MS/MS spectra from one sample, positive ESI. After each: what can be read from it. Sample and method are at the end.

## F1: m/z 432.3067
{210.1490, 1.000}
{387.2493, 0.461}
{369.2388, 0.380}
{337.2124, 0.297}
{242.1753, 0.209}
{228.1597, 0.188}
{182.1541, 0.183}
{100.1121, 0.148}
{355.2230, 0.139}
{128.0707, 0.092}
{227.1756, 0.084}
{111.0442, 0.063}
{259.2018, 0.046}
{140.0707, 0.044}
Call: Best ion formula, uncertain: C21H42N3O6+. Observed at 5.4 min.
Annotated peaks: 100.1121 C6H14N+; 111.0442 C6H7O2+; 128.0707 C6H10NO2+; 140.0707 C7H10NO2+; 182.1541 C11H20NO+; 210.1490 C12H20NO2+; 227.1756 C12H23N2O2+; 228.1597 C12H22NO3+; 242.1753 C13H24NO3+ (C8H18N2O3 lost); 259.2018 C13H27N2O3+ (C8H15NO3 lost); 337.2124 C18H29N2O4+ (C3H13NO2 lost); 355.2230 C18H31N2O5+ (C3H11NO lost); 369.2388 C19H33N2O5+ (C2H9NO lost); 387.2493 C19H35N2O6+ (C2H7N lost)

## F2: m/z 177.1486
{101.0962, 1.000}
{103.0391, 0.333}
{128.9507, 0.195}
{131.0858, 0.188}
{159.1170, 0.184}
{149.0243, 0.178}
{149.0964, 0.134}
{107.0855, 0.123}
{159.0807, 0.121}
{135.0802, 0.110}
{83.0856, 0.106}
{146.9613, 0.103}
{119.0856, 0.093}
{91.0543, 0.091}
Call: Ion C9H21O3+, likely [M+H]+ of C9H20O3; structure open. Observed at 5.7 min.

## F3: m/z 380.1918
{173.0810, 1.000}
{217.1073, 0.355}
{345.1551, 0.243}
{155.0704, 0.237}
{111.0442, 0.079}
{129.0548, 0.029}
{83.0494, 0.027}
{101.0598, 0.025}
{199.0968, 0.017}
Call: [M+NH4]+ of C16H26O9, probably O=C(O)CCCCC(=O)OCCOCCOC(=O)CCCCC(=O)O. Likely class: Carboxylic acids and derivatives. Observed at 5.8 min.
Annotated peaks: 111.0442 C6H7O2+; 155.0704 C8H11O3+; 173.0810 C8H13O4+ (*CCOC(=O)CCCCC(=O)O); 217.1073 C10H17O5+ (*CCOCCOC(=O)CCCCC(=O)O); 345.1551 C16H25O8+ (H2O + NH3 lost)
Structure candidates for C16H26O9 [M+NH4]+, most likely first: O=C(O)CCCCC(=O)OCCOCCOC(=O)CCCCC(=O)O 79%; something else 21%

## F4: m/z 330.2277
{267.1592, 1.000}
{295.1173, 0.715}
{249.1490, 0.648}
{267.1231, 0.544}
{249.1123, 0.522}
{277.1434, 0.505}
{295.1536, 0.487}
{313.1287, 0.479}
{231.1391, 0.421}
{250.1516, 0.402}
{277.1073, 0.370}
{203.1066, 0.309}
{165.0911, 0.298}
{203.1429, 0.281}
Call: Tentatively Arteether, CCOC1OC2OC3(C)CCC4C(C)CCC(C1C)C24OO3 or a related isomer (C17H28O5, [M+NH4]+). Some main peaks are unassigned, so the spectrum may be mixed. Observed at 5.4 min.

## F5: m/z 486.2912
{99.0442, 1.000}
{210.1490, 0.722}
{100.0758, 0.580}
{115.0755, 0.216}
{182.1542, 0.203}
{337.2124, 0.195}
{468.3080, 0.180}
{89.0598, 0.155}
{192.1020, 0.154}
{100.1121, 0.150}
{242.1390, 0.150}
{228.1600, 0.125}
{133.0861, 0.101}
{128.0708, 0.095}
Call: Composition C21H44NO11+; not identified further. A better scan would help confirm this. Observed at 5.4 min.
Annotated peaks: 89.0598 C4H9O2+; 99.0442 C5H7O2+; 115.0755 C6H11O2+; 133.0861 C6H13O3+; 182.1542 C11H20NO+; 192.1020 C11H14NO2+; 210.1490 C12H20NO2+; 228.1600 C12H22NO3+; 242.1390 C12H20NO4+

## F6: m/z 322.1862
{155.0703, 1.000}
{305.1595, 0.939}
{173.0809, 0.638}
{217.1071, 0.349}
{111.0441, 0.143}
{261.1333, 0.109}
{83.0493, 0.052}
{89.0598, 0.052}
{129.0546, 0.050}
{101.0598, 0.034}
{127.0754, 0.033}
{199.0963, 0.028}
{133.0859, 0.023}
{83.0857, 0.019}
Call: [M+NH4]+ of C14H24O7; best candidate, uncertain: 1,4,7,10,13-pentaoxacyclononadecane-14,19-dione, O=C1CCCCC(=O)OCCOCCOCCOCCO1. Observed at 5.6 min.
Annotated peaks: 83.0493 C5H7O+; 89.0598 C4H9O2+; 111.0441 C6H7O2+; 129.0546 C6H9O3+ (C8H19NO4 lost); 155.0703 C8H11O3+ (C6H17NO4 lost); 173.0809 C8H13O4+ (C6H15NO3 lost); 217.1071 C10H17O5+ (C4H11NO2 lost); 261.1333 C12H21O6+ (C2H7NO lost); 305.1595 C14H25O7+ (NH3 lost)
Structure candidates for C14H24O7 [M+NH4]+, most likely first: 1,4,7,10,13-pentaoxacyclononadecane-14,19-dione, O=C1CCCCC(=O)OCCOCCOCCOCCO1 53%; something else 47%

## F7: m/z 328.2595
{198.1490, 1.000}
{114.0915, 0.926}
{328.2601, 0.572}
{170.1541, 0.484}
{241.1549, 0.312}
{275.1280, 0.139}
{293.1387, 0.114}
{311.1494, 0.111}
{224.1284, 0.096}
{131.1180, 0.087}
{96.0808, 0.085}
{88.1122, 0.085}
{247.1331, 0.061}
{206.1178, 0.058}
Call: Ion C17H34N3O3+, likely [M+H]+ of C17H33N3O3; structure open. Observed at 5.4 min.
Annotated peaks: 88.1122 C5H14N+; 96.0808 C6H10N+; 114.0915 C6H12NO+; 131.1180 C6H15N2O+ (C11H19NO2 lost); 170.1541 C10H20NO+ (C7H14N2O2 lost); 198.1490 C11H20NO2+ (C6H14N2O lost); 241.1549 C12H21N2O3+ (C5H13N lost); 328.2601 C17H34N3O3+ precursor

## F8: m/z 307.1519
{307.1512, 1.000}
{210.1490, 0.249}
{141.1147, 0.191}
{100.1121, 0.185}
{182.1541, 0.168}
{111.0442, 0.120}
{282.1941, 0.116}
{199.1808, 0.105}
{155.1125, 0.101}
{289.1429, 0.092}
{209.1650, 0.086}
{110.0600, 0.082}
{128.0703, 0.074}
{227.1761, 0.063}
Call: Best ion formula, uncertain: C15H24NaO5+. Observed at 6.0 min.

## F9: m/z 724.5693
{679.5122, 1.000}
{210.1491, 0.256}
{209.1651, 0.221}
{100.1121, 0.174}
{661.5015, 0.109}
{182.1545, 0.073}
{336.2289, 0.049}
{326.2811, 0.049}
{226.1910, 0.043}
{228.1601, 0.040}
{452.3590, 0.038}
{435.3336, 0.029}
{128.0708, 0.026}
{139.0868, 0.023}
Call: Candidate ion formulas, none certain: C37H78N3O10+, score 0.30. Losses from the precursor: C2H7N to 679.5122. Fragments with one fitting formula: 100.1121 C6H14N+. Observed at 5.5 min.

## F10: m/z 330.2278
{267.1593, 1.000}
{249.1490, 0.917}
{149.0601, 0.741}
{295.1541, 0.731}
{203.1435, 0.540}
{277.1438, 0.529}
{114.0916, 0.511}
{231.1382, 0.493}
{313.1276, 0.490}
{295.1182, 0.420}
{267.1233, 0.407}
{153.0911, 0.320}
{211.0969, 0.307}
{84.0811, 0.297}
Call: Best ion formula, uncertain: C17H32NO5+. Observed at 5.7 min.
Annotated peaks: 149.0601 C9H9O2+ (C8H23NO3 lost); 153.0911 C9H13O2+ (C8H19NO3 lost); 203.1435 C14H19O+ (C3H13NO4 lost); 231.1382 C15H19O2+ (C2H13NO3 lost); 249.1490 C15H21O3+ (C2H11NO2 lost); 267.1593 C15H23O4+ (C2H9NO lost)

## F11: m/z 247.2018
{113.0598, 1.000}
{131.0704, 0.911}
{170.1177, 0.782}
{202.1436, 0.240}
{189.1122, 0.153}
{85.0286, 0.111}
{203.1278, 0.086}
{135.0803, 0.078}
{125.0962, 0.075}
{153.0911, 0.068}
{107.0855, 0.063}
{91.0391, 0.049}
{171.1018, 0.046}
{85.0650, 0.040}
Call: Best ion formula, uncertain: C12H27N2O3+. This ion alone may not settle the call. Observed at 5.7 min.
Annotated peaks: 85.0286 C4H5O2+ (C8H22N2O lost); 85.0650 C5H9O+ (C7H18N2O2 lost); 91.0391 C3H7O3+ (C9H20N2 lost); 107.0855 C8H11+ (C4H16N2O3 lost); 113.0598 C6H9O2+ (C6H18N2O lost); 125.0962 C8H13O+ (C4H14N2O2 lost); 131.0704 C6H11O3+ (C6H16N2 lost); 135.0803 C9H11O+ (C3H16N2O2 lost); 170.1177 C9H16NO2+ (C3H11NO lost); 202.1436 C10H20NO3+ (C2H7N lost)

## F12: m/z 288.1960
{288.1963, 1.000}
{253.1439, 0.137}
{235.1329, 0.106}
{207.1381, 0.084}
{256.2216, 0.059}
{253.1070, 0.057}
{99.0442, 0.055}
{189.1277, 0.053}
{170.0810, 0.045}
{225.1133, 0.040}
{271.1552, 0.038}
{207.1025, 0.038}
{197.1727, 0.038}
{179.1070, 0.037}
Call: Fragments with one fitting formula: 99.0442 C5H7O2+. Observed at 5.3 min.

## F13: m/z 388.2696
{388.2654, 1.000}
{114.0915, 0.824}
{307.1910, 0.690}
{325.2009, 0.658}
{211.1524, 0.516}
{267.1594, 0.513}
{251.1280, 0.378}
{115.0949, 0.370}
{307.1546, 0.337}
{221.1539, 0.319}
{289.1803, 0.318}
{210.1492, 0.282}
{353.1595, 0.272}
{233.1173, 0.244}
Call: Candidate ion formulas, none certain: C20H38NO6+, score 0.08. Fragments with one fitting formula: 114.0915 C6H12NO+. Observed at 5.5 min.

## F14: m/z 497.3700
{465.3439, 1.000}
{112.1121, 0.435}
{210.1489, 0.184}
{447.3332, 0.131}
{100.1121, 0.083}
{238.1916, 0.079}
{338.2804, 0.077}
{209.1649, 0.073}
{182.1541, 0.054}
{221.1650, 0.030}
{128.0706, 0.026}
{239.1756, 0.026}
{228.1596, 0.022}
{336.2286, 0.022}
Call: Best ion formula, uncertain: C26H49N4O5+. Observed at 5.5 min.
Annotated peaks: 100.1121 C6H14N+; 112.1121 C7H14N+; 182.1541 C11H20NO+; 209.1649 C12H21N2O+; 210.1489 C12H20NO2+; 238.1916 C13H24N3O+; 338.2804 C19H36N3O2+ (C7H13NO3 lost); 447.3332 C25H43N4O3+ (CH6O2 lost); 465.3439 C25H45N4O4+ (CH4O lost)

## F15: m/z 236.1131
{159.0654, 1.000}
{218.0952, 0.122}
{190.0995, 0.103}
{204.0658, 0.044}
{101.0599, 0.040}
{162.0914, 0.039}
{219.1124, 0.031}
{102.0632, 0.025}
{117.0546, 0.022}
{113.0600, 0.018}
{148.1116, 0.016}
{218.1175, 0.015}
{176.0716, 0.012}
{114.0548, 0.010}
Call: [M+NH4]+ of C9H14O6, probably triacetin, CC(=O)OCC(COC(C)=O)OC(C)=O. Observed at 5.3 min.
Annotated peaks: 101.0599 C5H9O2+ (C4H9NO4 lost); 159.0654 C7H11O4+ (C2H7NO2 lost)
Structure candidates for C9H14O6 [M+NH4]+, most likely first: triacetin, CC(=O)OCC(COC(C)=O)OC(C)=O 71%; 1,1-diacetyloxypropan-2-yl acetate, CC(=O)OC(C)C(OC(C)=O)OC(C)=O 10%; something else 19%

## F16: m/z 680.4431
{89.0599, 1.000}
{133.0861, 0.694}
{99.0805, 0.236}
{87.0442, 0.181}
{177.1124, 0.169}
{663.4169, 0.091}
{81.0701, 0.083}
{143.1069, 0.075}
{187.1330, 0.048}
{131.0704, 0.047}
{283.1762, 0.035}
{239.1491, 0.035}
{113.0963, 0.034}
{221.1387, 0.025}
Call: Tentatively OCCOCCOCCOCCOCCOCCOCCCCOCCOCCOCCOCCOCCOCCOCCO or a related isomer (C30H62O15, [M+NH4]+). Likely class: Organooxygen compounds. Observed at 5.7 min.
Annotated peaks: 81.0701 C6H9+; 87.0442 C4H7O2+; 89.0599 C4H9O2+; 99.0805 C6H11O+; 131.0704 C6H11O3+; 133.0861 C6H13O3+; 143.1069 C8H15O2+; 177.1124 C8H17O4+; 187.1330 C10H19O3+; 663.4169 C30H63O15+ (NH3 lost)
Structure candidates for C30H62O15 [M+NH4]+, most likely first: CCOCCOCCOCCOCCOCCOCCOCCOCCOCCOCCOCCOCCOCCOCCO 30%; OCCOCCOCCOCCOCCOCCOCCCCOCCOCCOCCOCCOCCOCCOCCO 17%; something else 53%

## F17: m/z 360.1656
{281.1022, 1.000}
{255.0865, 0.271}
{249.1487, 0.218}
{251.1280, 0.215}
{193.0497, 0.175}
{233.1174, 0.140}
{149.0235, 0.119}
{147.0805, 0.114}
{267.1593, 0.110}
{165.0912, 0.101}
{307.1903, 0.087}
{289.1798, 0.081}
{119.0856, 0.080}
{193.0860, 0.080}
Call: Tentatively bis[2-(2-hydroxyethoxy)ethyl] benzene-1,4-dicarboxylate, O=C(OCCOCCO)c1ccc(C(=O)OCCOCCO)cc1 or a related isomer (C16H22O8, [M+NH4]+). Likely class: Benzene and substituted derivatives. Observed at 5.3 min.
Annotated peaks: 119.0856 C9H11+; 147.0805 C10H11O+; 149.0235 C8H5O3+; 165.0912 C10H13O2+ (C6H13NO6 lost); 193.0497 C10H9O4+ (C6H17NO4 lost); 193.0860 C11H13O3+ (C5H13NO5 lost); 233.1174 C14H17O3+ (C2H9NO5 lost); 249.1487 C15H21O3+ (CH5NO5 lost); 251.1280 C14H19O4+ (C2H7NO4 lost); 255.0865 C12H15O6+ (C4H11NO2 lost); 267.1593 C15H23O4+ (CH3NO4 lost); 281.1022 C14H17O6+ (C2H9NO2 lost)
Structure candidates for C16H22O8 [M+NH4]+, most likely first: bis[2-(2-hydroxyethoxy)ethyl] benzene-1,4-dicarboxylate, O=C(OCCOCCO)c1ccc(C(=O)OCCOCCO)cc1 27%; bis[2-(2-hydroxyethoxy)ethyl] benzene-1,3-dicarboxylate, O=C(OCCOCCO)c1cccc(C(=O)OCCOCCO)c1 6%; something else 67%

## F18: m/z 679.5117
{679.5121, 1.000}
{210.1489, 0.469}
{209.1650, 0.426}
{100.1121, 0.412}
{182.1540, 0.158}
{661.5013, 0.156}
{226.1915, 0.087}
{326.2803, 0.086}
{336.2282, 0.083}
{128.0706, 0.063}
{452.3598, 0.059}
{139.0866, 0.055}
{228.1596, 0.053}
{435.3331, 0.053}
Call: Tentatively O=C1CCCCC(=O)NCCCCCCNC(=O)CCCCC(=O)NCCCCCCNC(=O)CCCCC(=O)NCCCCCCN1 or a related isomer (C36H66N6O6, [M+H]+). Likely class: Lactams. Observed at 5.4 min.
Annotated peaks: 100.1121 C6H14N+; 128.0706 C6H10NO2+; 139.0866 C7H11N2O+; 182.1540 C11H20NO+; 209.1650 C12H21N2O+; 210.1489 C12H20NO2+; 226.1915 C12H24N3O+; 228.1596 C12H22NO3+; 326.2803 C18H36N3O2+; 336.2282 C18H30N3O3+; 435.3331 C24H43N4O3+; 452.3598 C24H46N5O3+; 661.5013 C36H65N6O5+ (H2O lost); 679.5121 C36H67N6O6+ precursor
Structure candidates for C36H66N6O6 [M+H]+, most likely first: O=C1CCCCC(=O)NCCCCCCNC(=O)CCCCC(=O)NCCCCCCNC(=O)CCCCC(=O)NCCCCCCN1 35%; something else 65%

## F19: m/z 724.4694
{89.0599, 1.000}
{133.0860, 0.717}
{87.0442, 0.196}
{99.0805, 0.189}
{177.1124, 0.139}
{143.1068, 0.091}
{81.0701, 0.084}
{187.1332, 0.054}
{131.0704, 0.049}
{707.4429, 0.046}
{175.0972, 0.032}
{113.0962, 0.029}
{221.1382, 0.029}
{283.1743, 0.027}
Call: Best ion formula, uncertain: C32H70NO16+. Observed at 5.8 min.
Annotated peaks: 81.0701 C6H9+; 87.0442 C4H7O2+; 89.0599 C4H9O2+; 99.0805 C6H11O+; 131.0704 C6H11O3+; 133.0860 C6H13O3+; 143.1068 C8H15O2+; 177.1124 C8H17O4+; 187.1332 C10H19O3+; 707.4429 C32H67O16+ (NH3 lost)
Structure candidates for C32H66O16 [M+NH4]+, most likely first: OCCOCCOCCOCCOCCOCCOCCOCCCCOCCOCCOCCOCCOCCOCCOCCO (in silico) 11%; CCOCCOCCOCCOCCOCCOCCOCCOCCOCCOCCOCCOCCOCCOCCOCCO 4%; something else 85%

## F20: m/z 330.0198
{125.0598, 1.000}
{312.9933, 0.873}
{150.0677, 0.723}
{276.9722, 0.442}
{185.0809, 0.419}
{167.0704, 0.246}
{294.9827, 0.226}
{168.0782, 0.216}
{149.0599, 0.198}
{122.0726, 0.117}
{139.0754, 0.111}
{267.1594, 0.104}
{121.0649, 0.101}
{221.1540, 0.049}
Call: Candidate ion formulas, none certain: C12H13NO6PS+, score 0.86; C13H13ClNO5S+, score 0.10. Assuming C12H13NO6PS+: fragments: 312.9933 C12H10O6PS+, 294.9827 C12H8O5PS+, 167.0704 C9H11O3+, 149.0599 C9H9O2+, 139.0754 C8H11O2+, 125.0598 C7H9O2+, 121.0649 C8H9O+. Losses from the precursor: NH3 to 312.9933, H2O + NH3 to 294.9827. Observed at 5.9 min.

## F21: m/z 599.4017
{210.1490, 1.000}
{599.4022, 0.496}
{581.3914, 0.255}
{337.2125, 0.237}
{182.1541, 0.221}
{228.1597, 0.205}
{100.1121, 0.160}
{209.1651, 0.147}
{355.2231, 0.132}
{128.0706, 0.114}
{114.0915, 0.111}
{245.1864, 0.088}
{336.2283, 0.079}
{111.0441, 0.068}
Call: Tentatively O=C(O)CCCCCNC(=O)CCCCCNC(=O)CCCCCNC(=O)CCCCCNC(=O)CCCCC(=O)O or a related isomer (C30H54N4O8, [M+H]+). Likely class: Fatty Acyls. Observed at 5.4 min.
Annotated peaks: 100.1121 C6H14N+; 111.0441 C6H7O2+; 114.0915 C6H12NO+; 128.0706 C6H10NO2+; 182.1541 C11H20NO+; 209.1651 C12H21N2O+; 210.1490 C12H20NO2+; 228.1597 C12H22NO3+; 245.1864 C12H25N2O3+; 336.2283 C18H30N3O3+; 337.2125 C18H29N2O4+; 355.2231 C18H31N2O5+; 581.3914 C30H53N4O7+ (H2O lost); 599.4022 C30H55N4O8+ precursor
Structure candidates for C30H54N4O8 [M+H]+, most likely first: O=C(O)CCCCCNC(=O)CCCCCNC(=O)CCCCCNC(=O)CCCCCNC(=O)CCCCC(=O)O 13%; something else 87%

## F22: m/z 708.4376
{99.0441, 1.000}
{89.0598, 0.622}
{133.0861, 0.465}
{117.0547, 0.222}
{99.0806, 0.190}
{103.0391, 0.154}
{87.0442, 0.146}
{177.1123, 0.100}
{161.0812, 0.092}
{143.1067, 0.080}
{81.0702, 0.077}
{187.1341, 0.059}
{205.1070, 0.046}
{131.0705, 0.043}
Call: Ion C31H66NO16+, likely [M+NH4]+ of C31H62O16; structure open. Observed at 6.0 min.
Annotated peaks: 81.0702 C6H9+; 87.0442 C4H7O2+; 89.0598 C4H9O2+; 99.0441 C5H7O2+; 99.0806 C6H11O+; 103.0391 C4H7O3+; 117.0547 C5H9O3+; 131.0705 C6H11O3+; 133.0861 C6H13O3+; 143.1067 C8H15O2+; 161.0812 C7H13O4+; 177.1123 C8H17O4+; 205.1070 C9H17O5+

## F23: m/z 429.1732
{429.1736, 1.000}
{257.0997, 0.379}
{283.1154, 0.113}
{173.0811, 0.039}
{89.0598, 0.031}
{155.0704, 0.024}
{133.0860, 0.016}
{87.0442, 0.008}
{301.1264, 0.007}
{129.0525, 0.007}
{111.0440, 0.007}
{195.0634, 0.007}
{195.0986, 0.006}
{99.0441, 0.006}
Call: Tentatively O=C(O)CCCCC(=O)OCCOCCOCCOC(=O)CCCCC(=O)O or a related isomer (C18H30O10, [M+Na]+). Likely class: Carboxylic acids and derivatives. Observed at 6.0 min.
Annotated peaks: 89.0598 C4H9O2+; 133.0860 C6H13O3+; 155.0704 C8H11O3+; 173.0811 C8H13O4+; 257.0997 C10H18NaO6+ (C8H12O4 lost); 283.1154 C12H20NaO6+ (C6H10O4 lost); 429.1736 C18H30NaO10+ precursor
Structure candidates for C18H30O10 [M+Na]+, most likely first: O=C(O)CCCCC(=O)OCCOCCOCCOC(=O)CCCCC(=O)O 38%; something else 62%

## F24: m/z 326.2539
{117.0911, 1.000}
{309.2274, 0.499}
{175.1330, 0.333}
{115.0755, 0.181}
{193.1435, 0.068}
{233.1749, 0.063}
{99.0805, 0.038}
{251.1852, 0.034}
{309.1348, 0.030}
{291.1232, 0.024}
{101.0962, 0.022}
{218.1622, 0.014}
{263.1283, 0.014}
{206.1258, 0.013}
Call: Tentatively PPG (5), CC(O)COC(C)COC(C)COC(C)COC(C)CO or a related isomer (C15H32O6, [M+NH4]+). Likely class: Organooxygen compounds. Observed at 5.5 min.
Annotated peaks: 115.0755 C6H11O2+; 117.0911 C6H13O2+; 175.1330 C9H19O3+ (C6H17NO3 lost); 193.1435 C9H21O4+ (C6H15NO2 lost); 233.1749 C12H25O4+ (C3H11NO2 lost); 309.2274 C15H33O6+ (NH3 lost)
Structure candidates for C15H32O6 [M+NH4]+, most likely first: PPG (5), CC(O)COC(C)COC(C)COC(C)COC(C)CO 33%; OCCCOCCCOCCCOCCCOCCCO 22%; CC(O)COCC(C)OCC(C)OCC(C)OCC(C)O (in silico) 6%; CC(O)COC(C)COCC(C)OCC(C)OCC(C)O 4%; CC(O)COCC(C)OC(C)COCC(C)OC(C)CO 3%; something else 32%

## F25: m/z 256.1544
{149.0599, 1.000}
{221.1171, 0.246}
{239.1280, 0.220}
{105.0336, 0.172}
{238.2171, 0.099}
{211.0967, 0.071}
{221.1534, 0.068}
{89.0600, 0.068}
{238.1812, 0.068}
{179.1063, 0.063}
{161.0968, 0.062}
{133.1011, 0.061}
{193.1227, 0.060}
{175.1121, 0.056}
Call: Composition C13H22NO4+; not identified further. May be an in-source fragment. Observed at 5.8 min.

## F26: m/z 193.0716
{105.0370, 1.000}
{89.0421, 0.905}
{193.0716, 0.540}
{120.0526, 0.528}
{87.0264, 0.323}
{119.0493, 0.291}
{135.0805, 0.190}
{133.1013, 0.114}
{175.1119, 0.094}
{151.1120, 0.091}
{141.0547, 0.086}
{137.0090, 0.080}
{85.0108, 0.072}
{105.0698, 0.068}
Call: Fragments with one fitting formula: 141.0547 C7H9O3+, 135.0805 C9H11O+. Observed at 5.7 min.

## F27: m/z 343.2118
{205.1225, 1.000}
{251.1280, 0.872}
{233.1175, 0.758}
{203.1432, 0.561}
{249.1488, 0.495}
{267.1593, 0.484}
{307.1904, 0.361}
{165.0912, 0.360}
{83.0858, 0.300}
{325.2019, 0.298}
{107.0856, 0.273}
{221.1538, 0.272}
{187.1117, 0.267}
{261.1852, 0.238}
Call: Best ion formula, uncertain: C18H31O6+. Observed at 5.8 min.
Annotated peaks: 83.0858 C6H11+; 107.0856 C8H11+; 165.0912 C10H13O2+ (C8H18O4 lost); 187.1117 C13H15O+ (C5H16O5 lost); 221.1538 C14H21O2+ (C4H10O4 lost); 249.1488 C15H21O3+ (C3H10O3 lost); 261.1852 C17H25O2+ (CH6O4 lost); 267.1593 C15H23O4+ (C3H8O2 lost); 307.1904 C18H27O4+ (2 H2O lost); 325.2019 C18H29O5+ (H2O lost)

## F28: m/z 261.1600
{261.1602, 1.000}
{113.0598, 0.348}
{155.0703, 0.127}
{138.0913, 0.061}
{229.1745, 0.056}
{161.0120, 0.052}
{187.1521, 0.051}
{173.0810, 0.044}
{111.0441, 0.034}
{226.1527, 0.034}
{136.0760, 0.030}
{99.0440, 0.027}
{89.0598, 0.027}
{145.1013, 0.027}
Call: Best ion formula, uncertain: C15H21N2O2+. The call may need more than this one scan. Observed at 5.4 min.
Annotated peaks: 99.0440 C5H7O2+ (C10H14N2 lost); 111.0441 C6H7O2+ (C9H14N2 lost); 113.0598 C6H9O2+ (C9H12N2 lost); 136.0760 C8H10NO+ (C7H11NO lost); 138.0913 C8H12NO+ (C7H9NO lost); 145.1013 C11H13+ (C4H8N2O2 lost); 261.1602 C15H21N2O2+ precursor
Structure candidates for C15H21N2O2 [M]+, most likely first: COC(=O)C(Cc1c[nH]c2ccccc12)[N+](C)(C)C 38%; something else 62%

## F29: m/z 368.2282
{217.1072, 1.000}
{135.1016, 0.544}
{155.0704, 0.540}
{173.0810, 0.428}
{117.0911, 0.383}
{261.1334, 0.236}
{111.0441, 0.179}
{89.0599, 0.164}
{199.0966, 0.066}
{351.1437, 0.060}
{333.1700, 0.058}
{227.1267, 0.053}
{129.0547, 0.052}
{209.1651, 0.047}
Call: Composition C16H34NO8+; not identified further. Likely class: Fatty Acyls. Observed at 5.9 min.
Annotated peaks: 89.0599 C4H9O2+; 111.0441 C6H7O2+; 117.0911 C6H13O2+; 129.0547 C6H9O3+; 135.1016 C6H15O3+; 155.0704 C8H11O3+; 173.0810 C8H13O4+ (C8H21NO4 lost); 199.0966 C10H15O4+ (C6H19NO4 lost)

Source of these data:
Source given for the study: environmental samples
Acquired on: Q Exactive
Study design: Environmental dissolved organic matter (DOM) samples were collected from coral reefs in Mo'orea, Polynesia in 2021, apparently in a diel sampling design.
Material: reef water dissolved organic matter
Setting: coral reef
Title: Moorea2021 Diel PearlJam Recharge
Keywords: Coral reefs, DOM
